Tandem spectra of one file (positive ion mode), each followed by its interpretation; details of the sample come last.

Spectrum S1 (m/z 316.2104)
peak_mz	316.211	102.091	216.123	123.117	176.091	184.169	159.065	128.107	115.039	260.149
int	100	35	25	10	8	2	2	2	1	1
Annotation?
Tentatively COC(=O)CCC(=O)OCCN1C(C)(C)CC(O)CC1(C)C (C16H29NO5, [M+H]+). Class: Fatty Acyls. (p = 0.62). Eluted at 285 s.
Peak assignments: 102.091 C5H12NO+; 123.117 C9H15+ (loss of C7H15NO5); 128.107 C7H14NO+ (loss of C9H16O4); 159.065 C7H11O4+ (loss of C9H19NO); 176.091 C7H14NO4+ (loss of C9H16O); 184.169 C11H22NO+ (loss of C5H8O4); 216.123 C10H18NO4+ (loss of C6H12O); 316.211 precursor
Chance of each structure for C16H29NO5 [M+H]+: COC(=O)CCC(=O)OCCN1C(C)(C)CC(O)CC1(C)C 0.62; C=C(CC(=O)OC)OOCCN1C(C)(C)CC(O)CC1(C)C 0.07; COC(=O)CCC(=O)OCCN1C(C)(C)CCC(O)C1(C)C 0.05; not listed 0.26

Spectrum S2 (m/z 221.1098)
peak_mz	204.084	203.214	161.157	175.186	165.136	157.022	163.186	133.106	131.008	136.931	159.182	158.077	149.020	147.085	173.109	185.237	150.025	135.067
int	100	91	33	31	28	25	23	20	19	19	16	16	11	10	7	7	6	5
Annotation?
Tentative composition C12H17N2S+. Some main peaks are unassigned, so the spectrum may be mixed. Eluted at 263 s.

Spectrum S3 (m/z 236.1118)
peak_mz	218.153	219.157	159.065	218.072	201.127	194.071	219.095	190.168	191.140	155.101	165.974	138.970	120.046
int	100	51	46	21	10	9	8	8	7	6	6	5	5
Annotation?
Tentative composition C9H18NO6+. A better scan would help confirm this. Eluted at 296 s.

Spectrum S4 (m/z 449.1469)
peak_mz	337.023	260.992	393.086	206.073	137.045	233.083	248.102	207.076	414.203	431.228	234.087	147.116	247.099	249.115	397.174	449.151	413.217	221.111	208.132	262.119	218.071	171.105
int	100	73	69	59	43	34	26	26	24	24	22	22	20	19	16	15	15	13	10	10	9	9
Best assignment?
Neutral losses: C4H8 to 393.086. Low-mass fragments fit 147.116 C11H15+, 137.045 C5H5N4O+. Candidate ion formulas, none certain: C20H25N4O6S+, score 0.47; C23H22ClN6O2+, score 0.17. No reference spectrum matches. Eluted at 313 s.

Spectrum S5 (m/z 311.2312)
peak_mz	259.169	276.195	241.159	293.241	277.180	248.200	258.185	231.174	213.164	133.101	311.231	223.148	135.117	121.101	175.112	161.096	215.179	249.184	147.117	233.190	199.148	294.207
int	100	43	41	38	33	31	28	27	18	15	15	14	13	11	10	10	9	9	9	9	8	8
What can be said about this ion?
Neutral losses: H2O + NH3 to 276.195. Low-mass fragments fit 147.117 C11H15+, 135.117 C10H15+, 133.101 C10H13+, 121.101 C9H13+. Candidate ion formulas, none certain: C17H31N2O3+, score 0.22. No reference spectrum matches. Eluted at 249 s.

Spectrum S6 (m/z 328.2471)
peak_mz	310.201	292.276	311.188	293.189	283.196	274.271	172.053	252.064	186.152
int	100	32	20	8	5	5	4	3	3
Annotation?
The ion is C18H34NO4+. A better scan would help confirm this. Some main peaks are unassigned, so the spectrum may be mixed. Eluted at 281 s.

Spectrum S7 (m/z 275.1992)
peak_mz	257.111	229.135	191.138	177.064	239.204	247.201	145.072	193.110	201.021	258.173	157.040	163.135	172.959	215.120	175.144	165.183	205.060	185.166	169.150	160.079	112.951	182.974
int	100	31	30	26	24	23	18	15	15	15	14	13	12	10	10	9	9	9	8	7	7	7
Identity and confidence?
Tentative composition C18H27O2+. Another ion of the same compound would help confirm this. Some main peaks are unassigned, so the spectrum may be mixed. Eluted at 303 s.

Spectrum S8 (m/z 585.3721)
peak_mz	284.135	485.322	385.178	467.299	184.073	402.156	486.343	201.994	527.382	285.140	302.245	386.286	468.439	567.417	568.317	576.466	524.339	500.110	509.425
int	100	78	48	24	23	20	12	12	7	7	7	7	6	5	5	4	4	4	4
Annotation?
Tentative composition C30H53N2O9+. A better scan would help confirm this. (p = 0.71). Eluted at 260 s.
Peak assignments: 184.073 C9H12O4+•; 284.135 C13H20N2O5+•; 467.299 C26H43O7+ (loss of C4H10N2O2); 485.322 C25H45N2O7+ (loss of C5H8O2); 486.343 C26H48NO7+ (loss of C4H5NO2)

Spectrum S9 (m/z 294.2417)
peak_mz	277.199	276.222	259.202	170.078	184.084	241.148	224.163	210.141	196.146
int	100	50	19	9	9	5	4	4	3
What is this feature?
The ion is C18H32NO2+. A better scan would help confirm this. Some main peaks are unassigned, so the spectrum may be mixed. Eluted at 277 s.

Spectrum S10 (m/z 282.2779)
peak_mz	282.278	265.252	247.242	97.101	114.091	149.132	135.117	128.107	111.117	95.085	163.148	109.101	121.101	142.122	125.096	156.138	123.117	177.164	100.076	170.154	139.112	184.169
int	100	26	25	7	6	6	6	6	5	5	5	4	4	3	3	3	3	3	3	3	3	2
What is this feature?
A weak lead: FA 18:1 amide, C18H35NO, [M+H]+. (p = 0.50). Eluted at 290 s.
Peak assignments: 95.085 C7H11+ (loss of C11H25NO); 97.101 C7H13+ (loss of C11H23NO); 100.076 C5H10NO+ (loss of C13H26); 109.101 C8H13+ (loss of C10H23NO); 111.117 C8H15+ (loss of C10H21NO); 114.091 C6H12NO+ (loss of C12H24); 121.101 C9H13+ (loss of C9H23NO); 123.117 C9H15+ (loss of C9H21NO); 125.096 C8H13O+ (loss of C10H23N); 128.107 C7H14NO+ (loss of C11H22); 135.117 C10H15+ (loss of C8H21NO); 139.112 C9H15O+ (loss of C9H21N); 142.122 C8H16NO+ (loss of C10H20); 149.132 C11H17+ (loss of C7H19NO); 156.138 C9H18NO+ (loss of C9H18); 170.154 C10H20NO+ (loss of C8H16); 184.169 C11H22NO+ (loss of C7H14); 247.242 C18H31+ (loss of H2O + NH3); 265.252 C18H33O+ (loss of NH3); 282.278 precursor

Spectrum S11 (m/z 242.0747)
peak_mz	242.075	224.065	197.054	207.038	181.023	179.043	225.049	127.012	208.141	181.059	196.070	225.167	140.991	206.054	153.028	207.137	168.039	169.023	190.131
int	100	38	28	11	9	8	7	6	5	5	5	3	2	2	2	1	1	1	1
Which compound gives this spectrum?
Neutral losses: NH3 to 225.049, H2O to 224.065, H2O + NH3 to 207.038, CH3NO to 197.054. No formula scored well. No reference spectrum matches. Eluted at 242 s.

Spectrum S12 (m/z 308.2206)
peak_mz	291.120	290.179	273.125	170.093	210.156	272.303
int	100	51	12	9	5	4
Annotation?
Tentative composition C18H30NO3+. Some main peaks are unassigned, so the spectrum may be mixed. Eluted at 295 s.

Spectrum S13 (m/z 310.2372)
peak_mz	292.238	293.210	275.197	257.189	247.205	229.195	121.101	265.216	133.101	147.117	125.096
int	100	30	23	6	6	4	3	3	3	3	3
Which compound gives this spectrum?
Likely formula C18H28O3 ([M+NH4]+, ion C18H32NO3+). Some main peaks are unassigned, so the spectrum may be mixed. Eluted at 273 s.

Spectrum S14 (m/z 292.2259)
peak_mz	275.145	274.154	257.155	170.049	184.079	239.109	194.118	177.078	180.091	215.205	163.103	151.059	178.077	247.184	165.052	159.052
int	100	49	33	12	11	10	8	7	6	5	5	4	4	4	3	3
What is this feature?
Tentative composition C18H30NO2+. Some main peaks are unassigned, so the spectrum may be mixed. Eluted at 293 s.

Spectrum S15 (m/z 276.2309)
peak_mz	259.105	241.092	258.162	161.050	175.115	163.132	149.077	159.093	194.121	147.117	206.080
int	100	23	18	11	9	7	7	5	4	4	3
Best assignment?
The ion is C18H30NO+. A better scan would help confirm this. Some main peaks are unassigned, so the spectrum may be mixed. Eluted at 300 s.

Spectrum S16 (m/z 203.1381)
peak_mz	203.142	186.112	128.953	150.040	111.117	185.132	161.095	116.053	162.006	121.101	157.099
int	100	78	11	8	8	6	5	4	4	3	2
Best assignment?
Neutral losses: NH3 to 186.112. Candidate ion formulas, none certain: C9H19N2O3+, score 0.92. Under C9H19N2O3+: fragments: 186.112 C9H16NO3+, 111.117 C8H15+. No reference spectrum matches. Eluted at 303 s.

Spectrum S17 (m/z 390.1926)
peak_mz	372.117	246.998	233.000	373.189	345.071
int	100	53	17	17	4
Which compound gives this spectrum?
The ion is C21H29ClN3O2+. A better scan would help confirm this. Some main peaks are unassigned, so the spectrum may be mixed. Eluted at 322 s.

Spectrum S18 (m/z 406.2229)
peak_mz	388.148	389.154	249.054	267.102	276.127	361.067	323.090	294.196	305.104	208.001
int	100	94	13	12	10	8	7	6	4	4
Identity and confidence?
The ion is C22H33ClN3O2+. A better scan would help confirm this. Some main peaks are unassigned, so the spectrum may be mixed. Eluted at 312 s.

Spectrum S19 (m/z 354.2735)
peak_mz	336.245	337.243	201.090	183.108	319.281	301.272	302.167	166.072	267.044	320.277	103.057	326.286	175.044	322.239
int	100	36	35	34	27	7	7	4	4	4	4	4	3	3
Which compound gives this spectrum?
The ion is C19H36N3O3+. A better scan would help confirm this. Some main peaks are unassigned, so the spectrum may be mixed. Eluted at 246 s.

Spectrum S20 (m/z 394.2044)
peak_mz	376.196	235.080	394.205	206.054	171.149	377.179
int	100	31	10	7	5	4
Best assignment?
Neutral losses: H2O to 376.196. Candidate ion formulas, none certain: C16H29N5NaO5+, score 0.58. The first would be C16H29N5O5 as [M+Na]+. Under C16H29N5NaO5+: assigned ions: 376.196 C16H27N5NaO4+, 235.080 C8H12N4NaO3+, 206.054 C7H9N3NaO3+, 171.149 C9H19N2O+. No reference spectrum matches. Eluted at 288 s.

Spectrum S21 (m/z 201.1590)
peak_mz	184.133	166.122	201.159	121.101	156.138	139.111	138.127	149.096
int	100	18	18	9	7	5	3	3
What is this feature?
[M+H]+ of C10H20N2O2; a weak lead is decanediamide, NC(=O)CCCCCCCCC(N)=O or something close to it. Class: Fatty Acyls. (p = 0.50). Eluted at 237 s.
Peak assignments: 121.101 C9H13+ (loss of CH8N2O2); 139.111 C9H15O+ (loss of CH6N2O); 156.138 C9H18NO+ (loss of CH3NO); 166.122 C10H16NO+ (loss of H2O + NH3); 184.133 C10H18NO2+ (loss of NH3); 201.159 precursor
Chance of each structure for C10H20N2O2 [M+H]+: decanediamide, NC(=O)CCCCCCCCC(N)=O 0.37; 2-methylnonanediamide, CC(CCCCCCC(N)=O)C(N)=O 0.03; not listed 0.60

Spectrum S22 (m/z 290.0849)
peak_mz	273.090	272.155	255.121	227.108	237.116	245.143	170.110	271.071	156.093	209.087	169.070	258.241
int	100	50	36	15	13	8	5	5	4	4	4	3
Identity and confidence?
Tentative composition C10H13N5NaO4+. Another ion of the same compound would help confirm this. Some main peaks are unassigned, so the spectrum may be mixed. Eluted at 239 s.

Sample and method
Organism: Mus musculus
MS platform: LTQ Orbitrap Velos
Study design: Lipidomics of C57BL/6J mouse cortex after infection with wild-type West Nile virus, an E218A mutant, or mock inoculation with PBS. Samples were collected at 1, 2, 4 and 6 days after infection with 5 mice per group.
Strain: C57BL/6J
Treatment: mock (PBS)
Extract: MPLEx chloroform/methanol, lipid phase
Material: brain cortex
Method: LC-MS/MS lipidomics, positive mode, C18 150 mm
Time: 6 days
Data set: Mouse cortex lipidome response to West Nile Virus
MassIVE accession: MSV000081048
